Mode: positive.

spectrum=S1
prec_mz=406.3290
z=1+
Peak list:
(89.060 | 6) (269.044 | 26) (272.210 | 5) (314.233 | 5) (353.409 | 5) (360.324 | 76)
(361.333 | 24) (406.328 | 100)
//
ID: Likely formula C23H45NO3 ([M+Na]+, ion C23H45NNaO3+). This scan alone may not settle the call. It comes off at 443 s.
Peaks: 406.328 C23H45NNaO3+ (precursor); 360.324 C22H43NNaO+ (CH2O2 lost)
Possible structures for C23H45NO3 [M+Na]+ (probability): 26% Serinolamide A, CCCCCCCCCCCCCC=CCCC(=O)N(C)C(CO)COC; 3% 11-(dodecanoylamino)undecanoic acid, CCCCCCCCCCCC(=O)NCCCCCCCCCCC(=O)O; 71% none of these

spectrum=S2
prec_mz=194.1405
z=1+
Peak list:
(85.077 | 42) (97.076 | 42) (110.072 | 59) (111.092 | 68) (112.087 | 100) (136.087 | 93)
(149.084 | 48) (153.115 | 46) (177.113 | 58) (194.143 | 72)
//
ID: Losses from the precursor: C2H7N to 149.084. Low-mass fragments fit 136.087 C7H10N3+, 112.087 C5H10N3+, 111.092 C6H11N2+, 110.072 C5H8N3+, 97.076 C5H9N2+, 85.077 C4H9N2+. Formula: undetermined. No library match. It comes off at 443 s.

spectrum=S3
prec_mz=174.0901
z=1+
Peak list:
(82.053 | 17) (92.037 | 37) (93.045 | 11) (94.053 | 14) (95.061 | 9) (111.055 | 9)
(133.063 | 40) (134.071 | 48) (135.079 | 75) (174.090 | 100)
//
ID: Low-mass fragments fit 134.071 C7H8N3+, 95.061 C5H7N2+. Formula: undetermined. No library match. It comes off at 444 s.

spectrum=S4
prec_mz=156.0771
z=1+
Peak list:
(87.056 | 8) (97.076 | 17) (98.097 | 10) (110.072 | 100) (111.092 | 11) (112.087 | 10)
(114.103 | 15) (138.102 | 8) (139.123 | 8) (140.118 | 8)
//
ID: [M+H]+ of C6H9N3O2; best candidate, uncertain: histidine, NC(Cc1c[nH]cn1)C(=O)O. It comes off at 444 s.
Peaks: 112.087 C5H10N3+ (CO2 lost); 110.072 C5H8N3+ (CH2O2 lost); 97.076 C5H9N2+ (CHNO2 lost); 87.056 C3H7N2O+ (C3H3NO lost)
Possible structures for C6H9N3O2 [M+H]+ (probability): 54% histidine, NC(Cc1c[nH]cn1)C(=O)O; 46% none of these

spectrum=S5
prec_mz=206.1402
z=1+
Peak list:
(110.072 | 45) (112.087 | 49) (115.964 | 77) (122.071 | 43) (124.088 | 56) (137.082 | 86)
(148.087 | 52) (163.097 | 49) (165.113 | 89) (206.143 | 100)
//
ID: Low-mass fragments fit 137.082 C6H9N4+, 122.071 C6H8N3+, 112.087 C5H10N3+, 110.072 C5H8N3+. Formula: undetermined. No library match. It comes off at 443 s.

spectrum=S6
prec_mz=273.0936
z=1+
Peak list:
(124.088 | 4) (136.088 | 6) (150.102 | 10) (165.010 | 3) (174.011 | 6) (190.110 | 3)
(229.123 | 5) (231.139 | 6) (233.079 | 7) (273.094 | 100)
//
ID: Formula: undetermined. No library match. It comes off at 443 s.

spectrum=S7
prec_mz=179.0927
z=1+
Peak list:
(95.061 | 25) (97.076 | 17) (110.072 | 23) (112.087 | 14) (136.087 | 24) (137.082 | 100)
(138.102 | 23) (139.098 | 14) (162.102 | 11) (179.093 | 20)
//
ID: Likely formula C8H10N4O ([M+H]+, ion C8H11N4O+). It comes off at 443 s.
Peaks: 179.093 C8H11N4O+ (precursor); 137.082 C6H9N4+ (C2H2O lost); 136.087 C7H10N3+ (HNCO lost); 112.087 C5H10N3+ (C3HNO lost); 110.072 C5H8N3+ (C3H3NO lost); 97.076 C5H9N2+ (C3H2N2O lost); 95.061 C5H7N2+ (C3H4N2O lost)

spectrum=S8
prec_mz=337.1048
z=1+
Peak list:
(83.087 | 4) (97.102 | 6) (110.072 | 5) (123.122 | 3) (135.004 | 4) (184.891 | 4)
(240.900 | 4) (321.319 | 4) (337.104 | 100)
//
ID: Composition C18H18NaO5+; not identified further. This scan alone may not settle the call. It comes off at 444 s.

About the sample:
Listed for the study as a whole: Homo sapiens, environmental samples
MS platform: Orbitrap (Q-Exactive)
Preparation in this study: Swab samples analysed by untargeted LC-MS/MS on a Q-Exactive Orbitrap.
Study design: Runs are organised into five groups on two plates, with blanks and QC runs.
Material: swab
